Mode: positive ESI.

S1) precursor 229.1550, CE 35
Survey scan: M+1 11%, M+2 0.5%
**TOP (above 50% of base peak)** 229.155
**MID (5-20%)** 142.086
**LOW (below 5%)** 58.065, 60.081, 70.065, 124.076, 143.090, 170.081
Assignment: [M]+ of C11H21N2O3, probably Tmap, CC(C(=O)N1CCCC1C(=O)[O-])[N+](C)(C)C. Likely class: Carboxylic acids and derivatives. tR 95 s.
Possible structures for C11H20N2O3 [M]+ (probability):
  71% Tmap, CC(C(=O)N1CCCC1C(=O)[O-])[N+](C)(C)C
  29% something else
Fragment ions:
  58.065 = C3H8N+
  60.081 = C3H10N+ protonated trimethylamine
  70.065 = C4H8N+ pyrrolinium (proline/pyrrolidine immonium)
  124.076 = C7H10NO+
  142.086 = C7H12NO2+
  170.081 = C8H12NO3+
  229.155 = C11H21N2O3+ precursor

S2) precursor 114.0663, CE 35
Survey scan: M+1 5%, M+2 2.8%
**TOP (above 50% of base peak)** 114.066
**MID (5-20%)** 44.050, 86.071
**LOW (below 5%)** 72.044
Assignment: Ion C4H8N3O+, likely [M+H]+ of C4H7N3O; structure open. tR 94 s.
Possible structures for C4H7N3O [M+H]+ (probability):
  36% Creatinine, CN1CC(=O)NC1=N
  64% something else
Fragment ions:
  44.050 = C2H6N+
  72.044 = C3H6NO+
  86.071 = C3H8N3+
  114.066 = C4H8N3O+ precursor

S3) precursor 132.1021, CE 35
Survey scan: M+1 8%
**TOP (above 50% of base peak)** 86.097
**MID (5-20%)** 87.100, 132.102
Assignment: Tentatively Leucine, CC(C)CC(N)C(=O)O or a related isomer (C6H13NO2, [M+H]+). Likely class: Carboxylic acids and derivatives. tR 96 s.
Possible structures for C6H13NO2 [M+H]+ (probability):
  56% Leucine, CC(C)CC(N)C(=O)O
  8% Isoleucine, CCC(C)C(N)C(=O)O
  36% something else
Fragment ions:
  86.097 = C5H12N+
  132.102 = C6H14NO2+ precursor

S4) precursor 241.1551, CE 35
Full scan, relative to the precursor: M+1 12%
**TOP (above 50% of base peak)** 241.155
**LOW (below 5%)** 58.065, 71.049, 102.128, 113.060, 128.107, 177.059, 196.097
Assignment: Ion formula C12H21N2O3+; adduct and structure open. This scan alone may not settle the call. tR 96 s.
Fragment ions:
  58.065 = C3H8N+
  71.049 = C4H7O+
  102.128 = C6H16N+
  113.060 = C6H9O2+
  128.107 = C7H14NO+
  196.097 = C10H14NO3+
  241.155 = C12H21N2O3+ precursor

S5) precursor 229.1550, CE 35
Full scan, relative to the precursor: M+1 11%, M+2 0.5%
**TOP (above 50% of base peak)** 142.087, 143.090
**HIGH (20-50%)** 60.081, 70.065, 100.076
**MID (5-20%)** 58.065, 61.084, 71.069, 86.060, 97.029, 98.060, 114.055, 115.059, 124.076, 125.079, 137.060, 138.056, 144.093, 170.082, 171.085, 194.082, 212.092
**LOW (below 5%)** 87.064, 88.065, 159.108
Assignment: Tentative composition C11H21N2O3+. tR 96 s.
Possible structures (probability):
  17% Tmap, CC(C(=O)N1CCCC1C(=O)[O-])[N+](C)(C)C as [M]+
  9% C[N+](C)(C)CCC(=O)N1CCCC1C(=O)O as [M]+ (in silico)
  74% something else
Fragment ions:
  58.065 = C3H8N+
  60.081 = C3H10N+
  70.065 = C4H8N+
  86.060 = C4H8NO+
  97.029 = C5H5O2+
  98.060 = C5H8NO+
  100.076 = C5H10NO+
  114.055 = C5H8NO2+
  124.076 = C7H10NO+
  137.060 = C8H9O2+
  142.087 = C7H12NO2+
  170.082 = C8H12NO3+

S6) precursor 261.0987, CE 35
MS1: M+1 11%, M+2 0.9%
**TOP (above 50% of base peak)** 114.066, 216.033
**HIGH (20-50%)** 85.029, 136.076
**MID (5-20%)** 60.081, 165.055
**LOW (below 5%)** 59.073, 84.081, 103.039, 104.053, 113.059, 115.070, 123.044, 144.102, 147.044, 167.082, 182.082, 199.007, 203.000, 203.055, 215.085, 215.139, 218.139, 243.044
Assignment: Ion C12H13N4O3+, likely [M+H]+ of C12H12N4O3; structure open. This scan alone may not settle the call. tR 96 s.
Possible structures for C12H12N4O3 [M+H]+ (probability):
  26% CN1C(N)=NC(=O)C1C1(O)C(=O)Nc2ccccc21
  74% something else
Fragment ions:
  85.029 = C4H5O2+
  114.066 = C4H8N3O+
  136.076 = C8H10NO+
  165.055 = C9H9O3+

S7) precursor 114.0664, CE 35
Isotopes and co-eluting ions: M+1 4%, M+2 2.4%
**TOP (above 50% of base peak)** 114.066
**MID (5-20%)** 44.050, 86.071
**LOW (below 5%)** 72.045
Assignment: Ion C4H8N3O+, likely [M+H]+ of C4H7N3O; structure open. tR 96 s.
Possible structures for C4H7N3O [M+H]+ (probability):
  36% Creatinine, CN1CC(=O)NC1=N
  64% something else
Fragment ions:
  44.050 = C2H6N+
  72.045 = C3H6NO+
  86.071 = C3H8N3+
  114.066 = C4H8N3O+ precursor

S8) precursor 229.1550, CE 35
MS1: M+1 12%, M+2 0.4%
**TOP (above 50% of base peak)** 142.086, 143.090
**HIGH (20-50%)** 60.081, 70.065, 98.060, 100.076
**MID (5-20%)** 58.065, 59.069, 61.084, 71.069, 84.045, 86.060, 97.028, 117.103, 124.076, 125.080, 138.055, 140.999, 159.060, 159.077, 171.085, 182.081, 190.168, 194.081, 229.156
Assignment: Tentative composition C11H21N2O3+. tR 95 s.
Possible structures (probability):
  17% Tmap, CC(C(=O)N1CCCC1C(=O)[O-])[N+](C)(C)C as [M]+
  9% C[N+](C)(C)CCC(=O)N1CCCC1C(=O)O as [M]+ (in silico)
  74% something else
Fragment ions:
  58.065 = C3H8N+
  60.081 = C3H10N+
  70.065 = C4H8N+
  84.045 = C4H6NO+
  86.060 = C4H8NO+
  97.028 = C5H5O2+
  98.060 = C5H8NO+
  100.076 = C5H10NO+
  124.076 = C7H10NO+
  142.086 = C7H12NO2+
  159.077 = C6H11N2O3+
  229.156 = C11H21N2O3+ precursor

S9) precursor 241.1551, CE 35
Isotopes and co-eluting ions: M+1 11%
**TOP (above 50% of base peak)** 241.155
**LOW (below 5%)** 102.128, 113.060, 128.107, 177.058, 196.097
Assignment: Ion formula C12H21N2O3+; adduct and structure open. This scan alone may not settle the call. tR 95 s.
Fragment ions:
  102.128 = C6H16N+
  113.060 = C6H9O2+
  128.107 = C7H14NO+
  196.097 = C10H14NO3+
  241.155 = C12H21N2O3+ precursor

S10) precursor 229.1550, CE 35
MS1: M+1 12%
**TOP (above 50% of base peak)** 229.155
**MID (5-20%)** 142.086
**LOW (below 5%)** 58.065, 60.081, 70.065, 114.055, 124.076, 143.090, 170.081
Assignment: [M]+ of C11H21N2O3, probably Tmap, CC(C(=O)N1CCCC1C(=O)[O-])[N+](C)(C)C. Likely class: Carboxylic acids and derivatives. tR 96 s.
Possible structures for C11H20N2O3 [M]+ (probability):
  71% Tmap, CC(C(=O)N1CCCC1C(=O)[O-])[N+](C)(C)C
  29% something else
Fragment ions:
  58.065 = C3H8N+
  60.081 = C3H10N+ protonated trimethylamine
  70.065 = C4H8N+ pyrrolinium (proline/pyrrolidine immonium)
  114.055 = C5H8NO2+
  124.076 = C7H10NO+
  142.086 = C7H12NO2+
  170.081 = C8H12NO3+
  229.155 = C11H21N2O3+ precursor

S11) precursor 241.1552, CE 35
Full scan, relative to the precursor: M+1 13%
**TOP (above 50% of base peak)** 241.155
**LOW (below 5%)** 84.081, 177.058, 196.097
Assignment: Tentative composition C12H21N2O3+. tR 97 s.
Fragment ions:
  84.081 = C5H10N+
  196.097 = C10H14NO3+
  241.155 = C12H21N2O3+ precursor

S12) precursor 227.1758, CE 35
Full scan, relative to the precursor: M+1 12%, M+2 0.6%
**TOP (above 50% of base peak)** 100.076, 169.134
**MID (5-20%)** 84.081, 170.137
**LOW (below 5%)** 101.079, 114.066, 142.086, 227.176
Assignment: Ion C12H23N2O2+, likely [M+H]+ of C12H22N2O2; structure open. tR 96 s.
Fragment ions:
  84.081 = C5H10N+
  100.076 = C5H10NO+
  169.134 = C9H17N2O+
  227.176 = C12H23N2O2+ precursor

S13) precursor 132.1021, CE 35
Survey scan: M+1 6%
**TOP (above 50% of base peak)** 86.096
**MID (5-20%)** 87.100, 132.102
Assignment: Tentatively Leucine, CC(C)CC(N)C(=O)O or a related isomer (C6H13NO2, [M+H]+). Likely class: Carboxylic acids and derivatives. tR 95 s.
Possible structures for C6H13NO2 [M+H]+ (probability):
  56% Leucine, CC(C)CC(N)C(=O)O
  8% Isoleucine, CCC(C)C(N)C(=O)O
  36% something else
Fragment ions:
  86.096 = C5H12N+
  132.102 = C6H14NO2+ precursor

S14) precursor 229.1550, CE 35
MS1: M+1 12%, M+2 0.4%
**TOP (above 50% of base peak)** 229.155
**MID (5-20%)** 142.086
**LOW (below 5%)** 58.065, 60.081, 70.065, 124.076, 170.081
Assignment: [M]+ of C11H21N2O3, probably Tmap, CC(C(=O)N1CCCC1C(=O)[O-])[N+](C)(C)C. Likely class: Carboxylic acids and derivatives. tR 94 s.
Possible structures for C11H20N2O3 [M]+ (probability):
  70% Tmap, CC(C(=O)N1CCCC1C(=O)[O-])[N+](C)(C)C
  30% something else
Fragment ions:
  58.065 = C3H8N+
  60.081 = C3H10N+ protonated trimethylamine
  70.065 = C4H8N+ pyrrolinium (proline/pyrrolidine immonium)
  124.076 = C7H10NO+
  142.086 = C7H12NO2+
  170.081 = C8H12NO3+
  229.155 = C11H21N2O3+ precursor

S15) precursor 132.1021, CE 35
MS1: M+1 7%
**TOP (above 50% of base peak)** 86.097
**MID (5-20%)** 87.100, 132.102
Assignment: Tentatively Leucine, CC(C)CC(N)C(=O)O or a related isomer (C6H13NO2, [M+H]+). Likely class: Carboxylic acids and derivatives. tR 96 s.
Possible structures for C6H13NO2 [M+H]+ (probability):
  56% Leucine, CC(C)CC(N)C(=O)O
  8% Isoleucine, CCC(C)C(N)C(=O)O
  36% something else
Fragment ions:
  86.097 = C5H12N+
  132.102 = C6H14NO2+ precursor

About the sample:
MS platform: Thermo Orbitrap Exploris 480
Study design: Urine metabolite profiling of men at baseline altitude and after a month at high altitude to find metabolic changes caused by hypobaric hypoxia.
Run type: pooled QC
Run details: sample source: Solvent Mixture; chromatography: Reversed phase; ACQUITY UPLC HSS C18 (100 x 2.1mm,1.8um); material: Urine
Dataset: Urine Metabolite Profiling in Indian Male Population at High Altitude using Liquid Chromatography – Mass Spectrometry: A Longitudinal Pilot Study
